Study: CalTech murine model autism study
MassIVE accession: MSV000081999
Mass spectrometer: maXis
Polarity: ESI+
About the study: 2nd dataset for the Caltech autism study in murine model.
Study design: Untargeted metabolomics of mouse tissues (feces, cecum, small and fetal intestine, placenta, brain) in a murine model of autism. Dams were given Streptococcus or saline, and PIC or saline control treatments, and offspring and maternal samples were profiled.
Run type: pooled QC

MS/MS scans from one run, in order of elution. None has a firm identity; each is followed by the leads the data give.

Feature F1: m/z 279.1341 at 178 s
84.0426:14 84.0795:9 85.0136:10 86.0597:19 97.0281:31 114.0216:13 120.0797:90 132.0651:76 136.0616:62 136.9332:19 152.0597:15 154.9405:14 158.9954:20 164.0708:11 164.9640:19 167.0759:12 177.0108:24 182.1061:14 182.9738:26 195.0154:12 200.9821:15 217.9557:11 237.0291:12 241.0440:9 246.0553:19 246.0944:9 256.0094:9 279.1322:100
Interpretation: Fragments with one fitting formula: 132.0651 C5H10NO3+, 86.0597 C4H8NO+.

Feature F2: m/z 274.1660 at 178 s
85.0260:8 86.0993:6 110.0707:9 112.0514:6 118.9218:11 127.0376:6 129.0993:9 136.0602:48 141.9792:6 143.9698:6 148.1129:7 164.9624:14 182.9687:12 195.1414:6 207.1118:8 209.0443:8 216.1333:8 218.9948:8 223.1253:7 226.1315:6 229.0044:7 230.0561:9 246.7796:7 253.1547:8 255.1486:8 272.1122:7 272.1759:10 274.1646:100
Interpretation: Fragments with one fitting formula: 110.0707 C5H8N3+.

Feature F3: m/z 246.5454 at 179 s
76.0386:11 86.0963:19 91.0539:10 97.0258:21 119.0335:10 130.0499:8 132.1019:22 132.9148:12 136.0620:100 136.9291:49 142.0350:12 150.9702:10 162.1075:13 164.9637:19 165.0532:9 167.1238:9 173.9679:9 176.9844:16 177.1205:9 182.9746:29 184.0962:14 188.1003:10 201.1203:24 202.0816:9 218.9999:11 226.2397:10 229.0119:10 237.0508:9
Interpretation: No confident match or formula.

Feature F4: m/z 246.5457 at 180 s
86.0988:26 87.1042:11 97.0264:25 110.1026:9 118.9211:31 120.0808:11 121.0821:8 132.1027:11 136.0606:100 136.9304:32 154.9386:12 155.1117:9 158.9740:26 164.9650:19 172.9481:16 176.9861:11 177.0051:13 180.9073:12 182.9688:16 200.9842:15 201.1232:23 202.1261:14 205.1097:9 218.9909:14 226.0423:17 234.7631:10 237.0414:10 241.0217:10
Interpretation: Not annotated.

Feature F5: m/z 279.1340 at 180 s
84.0802:14[C5H10N+] 97.0283:23[C5H5O2+] 98.9743:7 118.9188:12 120.0801:84[C8H10N+] 121.0818:11 132.0650:71[C5H10NO3+] 133.0430:7 136.0607:100[C4H10NO4+] 136.9332:21 150.0767:33[C5H12NO4+] 154.9428:21 157.1107:8 164.9633:15 165.0543:8[C9H9O3+] 166.0859:22[C9H12NO2+] 175.0052:8 175.0838:8 177.1021:8[C10H13N2O+] 182.9743:23 195.0182:9 200.9827:12 218.9984:7 235.1102:10 237.0470:27 238.0400:7 246.0420:15 279.1347:98[precursor]
Interpretation: Ion formula probably C14H19N2O4+. Likely class: Carboxylic acids and derivatives. (p = 0.58).
Structure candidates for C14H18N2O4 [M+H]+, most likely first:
NC(Cc1ccccc1)C(=O)N1CC(O)CC1C(=O)O, p=0.39
something else, p=0.61

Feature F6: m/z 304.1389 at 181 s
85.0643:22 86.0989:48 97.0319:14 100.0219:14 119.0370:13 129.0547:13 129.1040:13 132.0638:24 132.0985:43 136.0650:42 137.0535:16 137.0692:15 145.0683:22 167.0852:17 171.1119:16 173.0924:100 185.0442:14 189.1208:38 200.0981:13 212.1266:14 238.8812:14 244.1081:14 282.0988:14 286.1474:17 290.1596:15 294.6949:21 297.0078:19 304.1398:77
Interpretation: Fragments with one fitting formula: 173.0924 C7H13N2O3+, 129.0547 C6H9O3+.

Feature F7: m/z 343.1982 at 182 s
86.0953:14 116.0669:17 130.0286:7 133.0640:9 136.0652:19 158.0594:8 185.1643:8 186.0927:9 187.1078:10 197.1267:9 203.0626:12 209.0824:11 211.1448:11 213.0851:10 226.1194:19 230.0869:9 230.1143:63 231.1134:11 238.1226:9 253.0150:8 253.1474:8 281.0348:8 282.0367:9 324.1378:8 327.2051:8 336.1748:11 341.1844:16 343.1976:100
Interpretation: No confident match or formula.

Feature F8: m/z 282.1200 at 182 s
116.0742:3 120.0810:15[C8H10N+] 121.0820:2 132.0664:3 133.0689:2 136.0609:7 149.0606:2 150.0776:100[C6H8N5+] 151.0818:9 152.0642:5 166.0871:7[C9H12NO2+] 167.0888:2 173.1295:8 175.1190:5 177.1040:3 178.1075:2 229.1240:2 235.1086:6 236.1013:2 239.0225:3 246.0751:3 259.1189:2 271.0709:2 273.0123:2 280.1425:3 280.1909:2 282.1192:97[precursor]
Interpretation: Ion formula probably C11H16N5O4+. Likely class: Purine nucleosides. (p = 0.84)
